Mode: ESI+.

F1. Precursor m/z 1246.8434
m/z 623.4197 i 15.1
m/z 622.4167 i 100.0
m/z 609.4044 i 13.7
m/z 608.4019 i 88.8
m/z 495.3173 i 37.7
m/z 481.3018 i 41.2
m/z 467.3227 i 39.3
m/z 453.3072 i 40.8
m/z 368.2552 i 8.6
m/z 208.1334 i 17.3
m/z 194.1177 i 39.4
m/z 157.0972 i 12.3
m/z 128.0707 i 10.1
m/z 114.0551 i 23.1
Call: Small ions: 157.0972 C7H13N2O2+, 128.0707 C6H10NO2+, 114.0551 C5H8NO2+. No confident formula. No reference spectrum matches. Retention time: 362 s.

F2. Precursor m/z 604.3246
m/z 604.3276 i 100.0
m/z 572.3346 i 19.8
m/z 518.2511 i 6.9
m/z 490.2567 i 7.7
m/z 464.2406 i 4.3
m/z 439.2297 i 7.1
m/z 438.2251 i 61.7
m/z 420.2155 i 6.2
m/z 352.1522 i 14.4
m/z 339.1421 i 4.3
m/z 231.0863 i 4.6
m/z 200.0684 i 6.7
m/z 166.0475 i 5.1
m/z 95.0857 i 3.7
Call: Small ions: 95.0857 C7H11+. Ranked ion formulas (unconfirmed): C34H47NNaO7+, score 0.16. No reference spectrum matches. Retention time: 386 s.

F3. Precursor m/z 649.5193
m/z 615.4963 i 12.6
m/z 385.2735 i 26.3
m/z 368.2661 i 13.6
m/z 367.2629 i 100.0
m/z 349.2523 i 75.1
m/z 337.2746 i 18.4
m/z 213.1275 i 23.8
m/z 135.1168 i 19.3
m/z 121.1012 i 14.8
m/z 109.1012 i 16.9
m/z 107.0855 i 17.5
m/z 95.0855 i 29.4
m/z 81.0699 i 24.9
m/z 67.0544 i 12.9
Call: Tentative composition C43H69O4+. Retention time: 611 s.
Fragment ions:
m/z 67.0544 C5H7+
m/z 81.0699 C6H9+
m/z 95.0855 C7H11+
m/z 107.0855 C8H11+
m/z 109.1012 C8H13+
m/z 121.1012 C9H13+
m/z 135.1168 C10H15+
m/z 213.1275 C15H17O+
m/z 337.2746 C21H37O3+
m/z 349.2523 C25H33O+
m/z 367.2629 C25H35O2+
m/z 385.2735 C25H37O3+

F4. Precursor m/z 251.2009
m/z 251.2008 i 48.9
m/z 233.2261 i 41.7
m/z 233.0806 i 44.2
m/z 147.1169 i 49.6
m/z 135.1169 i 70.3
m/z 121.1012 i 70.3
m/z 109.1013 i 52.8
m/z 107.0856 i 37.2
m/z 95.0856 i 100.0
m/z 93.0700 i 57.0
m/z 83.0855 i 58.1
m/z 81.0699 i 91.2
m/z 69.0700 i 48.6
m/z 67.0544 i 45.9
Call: Likely formula C16H26O2 ([M+H]+, ion C16H27O2+). Retention time: 10 s.
Ranked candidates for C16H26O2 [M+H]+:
Sclareolide, CC1(C)CCCC2(C)C1CCC1(C)OC(=O)CC12 (11%)
other (89%)
Fragment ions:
m/z 67.0544 C5H7+ loss of C11H20O2
m/z 69.0700 C5H9+ loss of C11H18O2
m/z 81.0699 C6H9+ loss of C10H18O2
m/z 83.0855 C6H11+ loss of C10H16O2
m/z 93.0700 C7H9+ loss of C9H18O2
m/z 95.0856 C7H11+ loss of C9H16O2
m/z 107.0856 C8H11+ loss of C8H16O2
m/z 109.1013 C8H13+ loss of C8H14O2
m/z 121.1012 C9H13+ loss of C7H14O2
m/z 135.1169 C10H15+ loss of C6H12O2
m/z 147.1169 C11H15+ loss of C5H12O2
m/z 251.2008 C16H27O2+ (precursor)

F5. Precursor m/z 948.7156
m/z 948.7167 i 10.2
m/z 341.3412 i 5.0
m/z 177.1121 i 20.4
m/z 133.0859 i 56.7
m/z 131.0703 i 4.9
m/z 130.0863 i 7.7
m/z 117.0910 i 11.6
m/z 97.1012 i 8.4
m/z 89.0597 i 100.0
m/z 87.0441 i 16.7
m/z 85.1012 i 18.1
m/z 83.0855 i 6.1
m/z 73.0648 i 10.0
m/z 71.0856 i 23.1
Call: Likely formula C48H98O16 ([M+NH4]+, ion C48H102NO16+). Retention time: 551 s.
Ranked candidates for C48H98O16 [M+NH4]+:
CCCCCCCCCCCCCCCCCCOCCOCCOCCOCCOCCOCCOCCOCCOCCOCCOCCOCCOCCOCCOCCO (48%)
other (52%)
Fragment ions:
m/z 71.0856 C5H11+
m/z 73.0648 C4H9O+
m/z 83.0855 C6H11+
m/z 85.1012 C6H13+
m/z 87.0441 C4H7O2+
m/z 89.0597 C4H9O2+
m/z 97.1012 C7H13+
m/z 117.0910 C6H13O2+
m/z 131.0703 C6H11O3+
m/z 133.0859 C6H13O3+
m/z 177.1121 C8H17O4+
m/z 341.3412 C22H45O2+
m/z 948.7167 C48H102NO16+ (precursor)

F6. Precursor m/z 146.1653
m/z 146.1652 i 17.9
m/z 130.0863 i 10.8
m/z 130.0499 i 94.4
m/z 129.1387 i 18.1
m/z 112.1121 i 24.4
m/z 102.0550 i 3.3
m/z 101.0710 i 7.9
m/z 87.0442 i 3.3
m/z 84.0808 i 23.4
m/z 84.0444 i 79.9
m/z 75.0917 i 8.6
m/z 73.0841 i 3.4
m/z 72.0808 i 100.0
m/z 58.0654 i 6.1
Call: C7H19N3, seen as [M+H]+; assigned to spermidine, NCCCCNCCCN. Much of the strong signal is not assigned to this ion. Retention time: 17 s.

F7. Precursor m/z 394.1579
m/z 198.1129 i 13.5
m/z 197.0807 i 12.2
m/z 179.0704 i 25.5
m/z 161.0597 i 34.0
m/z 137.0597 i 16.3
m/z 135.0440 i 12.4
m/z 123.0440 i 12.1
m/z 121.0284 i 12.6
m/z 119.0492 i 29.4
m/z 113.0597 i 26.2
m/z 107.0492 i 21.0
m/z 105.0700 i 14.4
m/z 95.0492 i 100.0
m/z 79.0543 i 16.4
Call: Tentative composition C20H25O8+. What was isolated is the M+1 isotope of that ion. Retention time: 125 s.

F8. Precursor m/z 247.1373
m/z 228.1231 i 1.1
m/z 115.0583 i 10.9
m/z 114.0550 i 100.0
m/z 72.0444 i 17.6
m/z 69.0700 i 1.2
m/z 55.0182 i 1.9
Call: Tentative composition C11H20NO5+. What was isolated is the M+1 isotope of that ion. Retention time: 203 s.

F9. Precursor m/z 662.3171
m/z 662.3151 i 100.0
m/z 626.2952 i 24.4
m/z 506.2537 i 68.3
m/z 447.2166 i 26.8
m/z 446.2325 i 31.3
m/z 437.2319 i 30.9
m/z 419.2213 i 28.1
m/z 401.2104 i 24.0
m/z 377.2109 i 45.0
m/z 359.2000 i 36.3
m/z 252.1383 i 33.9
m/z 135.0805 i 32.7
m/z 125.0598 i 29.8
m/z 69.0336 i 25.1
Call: Tentative composition C34H48NO12+. Retention time: 255 s.
Fragment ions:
m/z 69.0336 C4H5O+
m/z 125.0598 C7H9O2+
m/z 135.0805 C9H11O+
m/z 252.1383 C17H18NO+
m/z 359.2000 C25H27O2+
m/z 377.2109 C25H29O3+
m/z 419.2213 C27H31O4+
m/z 437.2319 C27H33O5+
m/z 626.2952 C34H44NO10+ loss of 2 H2O
m/z 662.3151 C34H48NO12+ (precursor)

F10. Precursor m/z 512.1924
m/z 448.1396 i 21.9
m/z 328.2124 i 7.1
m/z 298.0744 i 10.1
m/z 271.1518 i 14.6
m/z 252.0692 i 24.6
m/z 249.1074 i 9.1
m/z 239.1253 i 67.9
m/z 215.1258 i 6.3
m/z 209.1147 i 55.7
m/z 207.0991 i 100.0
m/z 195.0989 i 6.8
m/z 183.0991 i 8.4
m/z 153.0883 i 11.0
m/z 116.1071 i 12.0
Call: Small ions: 116.1071 C6H14NO+. No confident formula. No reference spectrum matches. Retention time: 158 s.

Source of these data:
Organism or sample type: Alternaria
Mass spectrometer: Q Exactive
Sample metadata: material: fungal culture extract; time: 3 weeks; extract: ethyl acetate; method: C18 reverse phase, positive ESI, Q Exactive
Study: Chemical and Genetic Fungal Diversity
